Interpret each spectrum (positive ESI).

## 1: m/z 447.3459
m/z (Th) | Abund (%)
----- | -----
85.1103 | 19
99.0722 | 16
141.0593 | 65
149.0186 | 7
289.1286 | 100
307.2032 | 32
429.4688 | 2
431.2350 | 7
Best ion formula, uncertain: C28H47O4+. A better scan would help confirm this. Much of the strong signal is not assigned to this ion. Retention 83.1 min.

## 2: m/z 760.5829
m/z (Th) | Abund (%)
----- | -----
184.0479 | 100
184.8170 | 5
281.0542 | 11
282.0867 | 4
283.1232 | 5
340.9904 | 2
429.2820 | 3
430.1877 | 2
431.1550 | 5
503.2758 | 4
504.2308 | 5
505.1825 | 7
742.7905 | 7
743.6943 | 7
Best ion formula, uncertain: C42H83NO8P+. Retention 82.8 min.

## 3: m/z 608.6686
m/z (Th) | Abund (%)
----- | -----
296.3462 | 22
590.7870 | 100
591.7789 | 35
Likely inorganic or metal-containing ion. A better scan would help confirm this. Retention 82.6 min.

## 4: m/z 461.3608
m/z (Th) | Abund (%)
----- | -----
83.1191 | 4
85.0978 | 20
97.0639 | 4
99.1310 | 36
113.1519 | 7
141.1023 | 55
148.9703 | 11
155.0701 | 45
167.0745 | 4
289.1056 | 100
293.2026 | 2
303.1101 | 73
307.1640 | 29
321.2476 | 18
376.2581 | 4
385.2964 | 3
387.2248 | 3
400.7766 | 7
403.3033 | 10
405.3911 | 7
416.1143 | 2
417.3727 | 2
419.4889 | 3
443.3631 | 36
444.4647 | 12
Best ion formula, uncertain: C29H49O4+. A better scan would help confirm this. Much of the strong signal is not assigned to this ion. Retention 82.5 min.

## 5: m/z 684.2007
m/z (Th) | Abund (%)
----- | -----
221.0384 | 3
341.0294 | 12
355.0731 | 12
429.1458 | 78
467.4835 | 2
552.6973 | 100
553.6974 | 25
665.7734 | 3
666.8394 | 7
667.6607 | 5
Likely siloxane background ion. A better scan would help confirm this. Retention 83.1 min.

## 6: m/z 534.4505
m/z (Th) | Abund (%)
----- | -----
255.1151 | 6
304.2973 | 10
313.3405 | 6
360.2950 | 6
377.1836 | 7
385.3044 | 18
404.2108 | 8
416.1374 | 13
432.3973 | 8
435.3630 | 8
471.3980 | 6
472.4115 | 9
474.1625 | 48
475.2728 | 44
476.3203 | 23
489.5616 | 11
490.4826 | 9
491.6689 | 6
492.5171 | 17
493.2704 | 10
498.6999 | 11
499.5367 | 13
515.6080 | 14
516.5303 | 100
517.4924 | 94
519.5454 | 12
Best ion formula, uncertain: C33H60NO4+. Retention 83.0 min.

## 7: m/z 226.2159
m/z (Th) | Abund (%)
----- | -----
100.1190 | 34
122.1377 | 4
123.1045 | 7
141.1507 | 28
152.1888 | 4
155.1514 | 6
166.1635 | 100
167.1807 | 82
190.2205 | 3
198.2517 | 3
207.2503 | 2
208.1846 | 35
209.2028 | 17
Best ion formula, uncertain: C14H28NO+. Much of the strong signal is not assigned to this ion. Retention 82.6 min.

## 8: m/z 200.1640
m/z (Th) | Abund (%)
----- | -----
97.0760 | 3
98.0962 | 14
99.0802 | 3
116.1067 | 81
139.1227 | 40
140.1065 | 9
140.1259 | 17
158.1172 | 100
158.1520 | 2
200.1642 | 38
Ion C11H22NO2+, likely [M+H]+ of C11H21NO2; structure open. Retention 82.7 min.
Assigned peaks: 200.1642 precursor; 158.1172 C8H16NO2+; 140.1065 C8H14NO+; 116.1067 C6H14NO+; 98.0962 C6H12N+

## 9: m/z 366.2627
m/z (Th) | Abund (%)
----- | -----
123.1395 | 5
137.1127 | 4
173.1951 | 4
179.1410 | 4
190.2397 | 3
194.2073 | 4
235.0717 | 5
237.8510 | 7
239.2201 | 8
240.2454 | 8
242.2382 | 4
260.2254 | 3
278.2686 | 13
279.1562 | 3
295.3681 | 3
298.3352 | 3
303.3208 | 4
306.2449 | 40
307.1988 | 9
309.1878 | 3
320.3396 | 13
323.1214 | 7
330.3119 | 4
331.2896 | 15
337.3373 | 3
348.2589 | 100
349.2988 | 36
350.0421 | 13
Best ion formula, uncertain: C21H36NO4+. Much of the strong signal is not assigned to this ion. Retention 83.0 min.

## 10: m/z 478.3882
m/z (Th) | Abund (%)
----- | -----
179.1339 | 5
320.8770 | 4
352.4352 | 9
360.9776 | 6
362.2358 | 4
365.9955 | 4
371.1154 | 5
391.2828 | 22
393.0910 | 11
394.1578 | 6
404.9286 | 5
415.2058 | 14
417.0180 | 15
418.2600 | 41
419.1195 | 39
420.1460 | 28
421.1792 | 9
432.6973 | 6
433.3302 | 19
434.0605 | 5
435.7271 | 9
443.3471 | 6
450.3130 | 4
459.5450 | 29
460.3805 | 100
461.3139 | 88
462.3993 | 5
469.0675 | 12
Ion formula C29H52NO4+; adduct and structure open. Much of the strong signal is not assigned to this ion. Retention 83.2 min.

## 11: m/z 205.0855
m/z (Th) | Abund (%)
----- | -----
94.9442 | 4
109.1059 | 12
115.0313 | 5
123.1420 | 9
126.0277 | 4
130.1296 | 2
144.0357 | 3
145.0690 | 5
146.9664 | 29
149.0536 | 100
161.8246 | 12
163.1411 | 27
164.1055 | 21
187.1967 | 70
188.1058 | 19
Best ion formula, uncertain: C12H13O3+. A better scan would help confirm this. Much of the strong signal is not assigned to this ion. Retention 82.8 min.

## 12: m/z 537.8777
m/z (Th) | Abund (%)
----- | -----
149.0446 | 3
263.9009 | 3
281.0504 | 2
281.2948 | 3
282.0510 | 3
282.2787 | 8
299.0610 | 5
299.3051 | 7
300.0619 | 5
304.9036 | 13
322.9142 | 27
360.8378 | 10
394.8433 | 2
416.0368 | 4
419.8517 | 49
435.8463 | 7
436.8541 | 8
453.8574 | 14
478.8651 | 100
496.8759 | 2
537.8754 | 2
Likely inorganic or metal-containing ion. Retention 82.9 min.

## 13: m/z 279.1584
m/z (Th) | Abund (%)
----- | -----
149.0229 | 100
Tentatively Dibutyl phthalate, CCCCOC(=O)c1ccccc1C(=O)OCCCC or a related isomer (C16H22O4, [M+H]+). Likely class: Benzene and substituted derivatives. Retention 82.7 min.
Assigned peaks: 149.0229 C8H5O3+
Ranked candidates for C16H22O4 [M+H]+: Dibutyl phthalate, CCCCOC(=O)c1ccccc1C(=O)OCCCC: 0.52; Diisobutyl phthalate, CC(C)COC(=O)c1ccccc1C(=O)OCC(C)C: 0.07; MEHP, CCCCC(CC)COC(=O)c1ccccc1C(=O)O: 0.05; none of these: 0.36

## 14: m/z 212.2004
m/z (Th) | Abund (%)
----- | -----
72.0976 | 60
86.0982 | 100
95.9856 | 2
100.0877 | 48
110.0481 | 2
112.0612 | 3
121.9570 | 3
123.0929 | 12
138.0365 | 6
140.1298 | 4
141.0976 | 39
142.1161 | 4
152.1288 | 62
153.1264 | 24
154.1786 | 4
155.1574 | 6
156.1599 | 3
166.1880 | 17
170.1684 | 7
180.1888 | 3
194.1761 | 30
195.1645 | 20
Best ion formula, uncertain: C13H26NO+. Much of the strong signal is not assigned to this ion. Retention 83.1 min.

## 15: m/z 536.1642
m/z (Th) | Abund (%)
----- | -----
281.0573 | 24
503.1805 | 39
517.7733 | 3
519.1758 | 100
Likely siloxane background ion. A better scan would help confirm this. Retention 83.2 min.

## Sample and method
Organism: Homo sapiens
MS platform: LTQ Orbitrap Velos
Sample: material: primary lung fibroblasts; treatment: mock infection (control); method: lipidomics LC-MS/MS, HSST3 column, positive mode; time: 48 h
Title: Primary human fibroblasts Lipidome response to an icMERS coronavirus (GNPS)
Keywords: omics, lipidomics, MERS-CoV, CoronaMassKB
